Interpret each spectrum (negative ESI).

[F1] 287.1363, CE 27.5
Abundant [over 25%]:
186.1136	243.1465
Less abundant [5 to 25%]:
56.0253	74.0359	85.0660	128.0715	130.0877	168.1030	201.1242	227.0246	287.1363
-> Losses from the precursor: CO2 to 243.1465. Formula candidates: C11H19N4O5- 0.75. If right, neutral C11H20N4O5, [M-H]-. Under C11H19N4O5-: assigned ions: 243.1465 C10H19N4O3-, 201.1242 C9H17N2O3-, 186.1136 C9H16NO3-, 168.1030 C9H14NO2-, 130.0877 C6H12NO2-, 128.0715 C6H10NO2-, 85.0660 C5H9O-. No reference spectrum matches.

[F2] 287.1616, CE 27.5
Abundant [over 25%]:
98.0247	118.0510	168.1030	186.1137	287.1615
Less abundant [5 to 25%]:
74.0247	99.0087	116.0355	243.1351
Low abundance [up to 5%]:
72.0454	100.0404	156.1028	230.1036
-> Tentative composition C13H23N2O5-. Class: Carboxylic acids and derivatives.
Assigned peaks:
m/z 72.0454 C3H6NO-
m/z 74.0247 C2H4NO2-
m/z 98.0247 C4H4NO2- (loss of C9H19NO3)
m/z 99.0087 C4H3O3- (loss of C9H20N2O2)
m/z 100.0404 C4H6NO2- (loss of C9H17NO3)
m/z 116.0355 C4H6NO3- (loss of C9H17NO2)
m/z 118.0510 C4H8NO3- (loss of C9H15NO2)
m/z 156.1028 C8H14NO2- (loss of C5H9NO3)
m/z 168.1030 C9H14NO2- (loss of C4H9NO3)
m/z 186.1137 C9H16NO3- (loss of C4H7NO2)
m/z 230.1036 C10H16NO5- (loss of C3H7N)
m/z 243.1351 C11H19N2O4- (loss of C2H4O)
m/z 287.1615 C13H23N2O5- precursor

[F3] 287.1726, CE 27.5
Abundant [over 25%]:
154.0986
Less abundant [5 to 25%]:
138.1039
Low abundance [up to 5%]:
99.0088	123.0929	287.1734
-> Tentative composition C12H23N4O4-.
Assigned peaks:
m/z 99.0088 C4H3O3- (loss of C8H20N4O)
m/z 123.0929 C7H11N2- (loss of C5H12N2O4)
m/z 138.1039 C7H12N3- (loss of C5H11NO4)
m/z 154.0986 C7H12N3O- (loss of C5H11NO3)
m/z 287.1734 C12H23N4O4- precursor

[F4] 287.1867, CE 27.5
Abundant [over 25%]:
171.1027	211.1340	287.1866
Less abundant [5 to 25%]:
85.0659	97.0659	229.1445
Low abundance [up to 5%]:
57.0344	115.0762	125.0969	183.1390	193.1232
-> A weak lead: FA 15:1;O3, C15H28O5, [M-H]-.
Assigned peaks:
m/z 57.0344 C3H5O-
m/z 85.0659 C5H9O-
m/z 97.0659 C6H9O- (loss of C9H18O4)
m/z 115.0762 C6H11O2- (loss of C9H16O3)
m/z 125.0969 C8H13O- (loss of C7H14O4)
m/z 171.1027 C9H15O3- (loss of C6H12O2)
m/z 183.1390 C11H19O2- (loss of C4H8O3)
m/z 193.1232 C12H17O2- (loss of C3H10O3)
m/z 211.1340 C12H19O3- (loss of C3H8O2)
m/z 229.1445 C12H21O4- (loss of C3H6O)
m/z 287.1866 C15H27O5- precursor

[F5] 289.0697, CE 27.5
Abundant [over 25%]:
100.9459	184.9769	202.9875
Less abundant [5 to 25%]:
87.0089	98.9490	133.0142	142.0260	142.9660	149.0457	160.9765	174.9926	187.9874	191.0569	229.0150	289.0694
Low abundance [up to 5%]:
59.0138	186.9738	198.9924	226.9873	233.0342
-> Fragments with one fitting formula: 149.0457 C5H9O5-, 87.0089 C3H3O3-. No formula scored well. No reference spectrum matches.

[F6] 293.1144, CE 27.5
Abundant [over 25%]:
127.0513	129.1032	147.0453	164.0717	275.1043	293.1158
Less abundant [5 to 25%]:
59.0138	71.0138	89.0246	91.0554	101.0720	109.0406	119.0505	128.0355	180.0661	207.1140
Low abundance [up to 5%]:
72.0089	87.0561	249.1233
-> Tentatively 4-amino-4-[(1-carboxy-2-phenylethyl)carbamoyl]butanoic acid, NC(CCC(=O)O)C(=O)NC(Cc1ccccc1)C(=O)O or a related isomer (C14H18N2O5, [M-H]-). Class: Carboxylic acids and derivatives.
Assigned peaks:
m/z 59.0138 C2H3O2-
m/z 71.0138 C3H3O2-
m/z 72.0089 C2H2NO2-
m/z 87.0561 C3H7N2O-
m/z 89.0246 C3H5O3-
m/z 91.0554 C7H7-
m/z 101.0720 C4H9N2O- (loss of C10H8O4)
m/z 109.0406 C5H5N2O- (loss of C9H12O4)
m/z 119.0505 C8H7O- (loss of C6H10N2O4)
m/z 127.0513 C5H7N2O2- (loss of C9H10O3)
m/z 128.0355 C5H6NO3- (loss of C9H11NO2)
m/z 129.1032 C6H13N2O- (loss of C8H4O4)
m/z 147.0453 C9H7O2- (loss of C5H10N2O3)
m/z 164.0717 C9H10NO2- (loss of C5H7NO3)
m/z 180.0661 C9H10NO3- (loss of C5H7NO2)
m/z 207.1140 C11H15N2O2- (loss of C3H2O3)
m/z 275.1043 C14H15N2O4- (loss of H2O)
m/z 293.1158 C14H17N2O5- precursor
Ranked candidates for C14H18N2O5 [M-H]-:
4-amino-4-[(1-carboxy-2-phenylethyl)carbamoyl]butanoic acid, NC(CCC(=O)O)C(=O)NC(Cc1ccccc1)C(=O)O, p=0.69
Glutamylphenylalanine, NC(CCC(=O)NC(Cc1ccccc1)C(=O)O)C(=O)O, p=0.08
something else, p=0.23

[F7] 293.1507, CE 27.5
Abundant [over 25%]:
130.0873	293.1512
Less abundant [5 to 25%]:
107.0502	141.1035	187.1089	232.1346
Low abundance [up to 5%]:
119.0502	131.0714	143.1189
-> Tentatively H-Tyr-Leu-OH, CC(C)CC(NC(=O)C(N)Cc1ccc(O)cc1)C(=O)O or a related isomer (C15H22N2O4, [M-H]-). Class: Carboxylic acids and derivatives.
Assigned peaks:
m/z 107.0502 C7H7O- (loss of C8H14N2O3)
m/z 119.0502 C8H7O- (loss of C7H14N2O3)
m/z 130.0873 C6H12NO2- (loss of C9H9NO2)
m/z 131.0714 C6H11O3- (loss of C9H10N2O)
m/z 141.1035 C7H13N2O- (loss of C8H8O3)
m/z 143.1189 C7H15N2O- (loss of C8H6O3)
m/z 187.1089 C8H15N2O3- (loss of C7H6O)
m/z 232.1346 C14H18NO2- (loss of CH3NO2)
m/z 293.1512 C15H21N2O4- precursor
Ranked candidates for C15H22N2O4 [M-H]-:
H-Tyr-Leu-OH, CC(C)CC(NC(=O)C(N)Cc1ccc(O)cc1)C(=O)O, p=0.54
H-Tyr-Ile-OH, CCC(C)C(NC(=O)C(N)Cc1ccc(O)cc1)C(=O)O, p=0.34
something else, p=0.12

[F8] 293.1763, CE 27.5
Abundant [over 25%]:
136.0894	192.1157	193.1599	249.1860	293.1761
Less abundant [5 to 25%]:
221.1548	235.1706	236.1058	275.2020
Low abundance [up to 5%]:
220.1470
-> Ion C17H25O4-, likely [M-H]- of C17H26O4; structure open.
Assigned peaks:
m/z 136.0894 C9H12O-•
m/z 192.1157 C12H16O2-•
m/z 193.1599 C13H21O- (loss of C4H4O3)
m/z 221.1548 C14H21O2- (loss of C3H4O2)
m/z 235.1706 C15H23O2- (loss of C2H2O2)
m/z 249.1860 C16H25O2- (loss of CO2)
m/z 293.1761 C17H25O4- precursor

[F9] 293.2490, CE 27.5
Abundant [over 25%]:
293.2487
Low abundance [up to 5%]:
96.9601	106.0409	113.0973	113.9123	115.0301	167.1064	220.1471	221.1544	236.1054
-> Tentative composition C19H33O2-.

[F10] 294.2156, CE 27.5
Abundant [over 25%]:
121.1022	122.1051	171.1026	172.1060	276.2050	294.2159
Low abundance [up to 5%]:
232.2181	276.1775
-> Losses from the precursor: H2O to 276.2050. No formula scored well. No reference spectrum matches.

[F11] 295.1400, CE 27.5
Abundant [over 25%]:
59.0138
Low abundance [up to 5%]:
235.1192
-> Ion C12H23O8-, likely [M+CH3COO]- of C10H20O6; structure open.
Assigned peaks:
m/z 59.0138 C2H3O2-
m/z 235.1192 C10H19O6- (loss of C2H4O2)

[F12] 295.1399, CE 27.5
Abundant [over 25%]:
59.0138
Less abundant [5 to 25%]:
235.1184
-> Ion C12H23O8-, likely [M+CH3COO]- of C10H20O6; structure open.
Assigned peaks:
m/z 59.0138 C2H3O2-
m/z 235.1184 C10H19O6- (loss of C2H4O2)

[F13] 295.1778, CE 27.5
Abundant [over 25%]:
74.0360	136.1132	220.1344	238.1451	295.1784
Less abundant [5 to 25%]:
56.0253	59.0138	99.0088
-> Formula candidates: C14H23N4O3- 0.80. If right, neutral C14H24N4O3, [M-H]-. Under C14H23N4O3-: fragments: 238.1451 C13H20NO3-, 220.1344 C13H18NO2-, 136.1132 C9H14N-, 99.0088 C4H3O3-, 59.0138 C2H3O2-. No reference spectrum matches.

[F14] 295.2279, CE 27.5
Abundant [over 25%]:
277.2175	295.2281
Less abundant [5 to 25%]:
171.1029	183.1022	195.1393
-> A weak lead: FA 18:2;O, C18H32O3, [M-H]-.
Assigned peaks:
m/z 171.1029 C9H15O3- (loss of C9H16)
m/z 183.1022 C10H15O3- (loss of C8H16)
m/z 195.1393 C12H19O2- (loss of C6H12O)
m/z 277.2175 C18H29O2- (loss of H2O)
m/z 295.2281 C18H31O3- precursor

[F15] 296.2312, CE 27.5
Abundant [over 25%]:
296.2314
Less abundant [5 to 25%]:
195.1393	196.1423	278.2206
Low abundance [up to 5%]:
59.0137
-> Losses from the precursor: H2O to 278.2206. Fragments with one fitting formula: 59.0137 C2H3O2-. No formula scored well. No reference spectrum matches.

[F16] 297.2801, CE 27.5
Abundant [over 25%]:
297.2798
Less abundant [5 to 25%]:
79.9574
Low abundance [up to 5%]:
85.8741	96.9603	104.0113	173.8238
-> The ion is C19H37O2-.

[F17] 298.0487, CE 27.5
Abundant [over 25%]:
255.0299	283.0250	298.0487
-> Formula candidates: C13H13ClNO5- 0.63. If right, neutral C13H14ClNO5, [M-H]-. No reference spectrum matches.

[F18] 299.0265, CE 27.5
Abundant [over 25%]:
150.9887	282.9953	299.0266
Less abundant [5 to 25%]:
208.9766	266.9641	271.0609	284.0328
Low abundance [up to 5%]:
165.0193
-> Formula candidates: C9H7N4O8- 0.40. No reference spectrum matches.

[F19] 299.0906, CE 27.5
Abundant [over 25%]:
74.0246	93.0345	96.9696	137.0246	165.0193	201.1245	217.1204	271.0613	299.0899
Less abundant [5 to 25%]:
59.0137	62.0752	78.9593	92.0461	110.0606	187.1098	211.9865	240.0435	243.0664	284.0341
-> Fragments with one fitting formula: 93.0345 C6H5O-, 74.0246 C2H4NO2-, 59.0137 C2H3O2-. Often a marker: 93.0345 (phenolate), 74.0246 (glycinate); isomers are possible. No formula scored well. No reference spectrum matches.

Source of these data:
Source given for the study: Astragalus membranaceus
Acquired on: Q Exactive
Project: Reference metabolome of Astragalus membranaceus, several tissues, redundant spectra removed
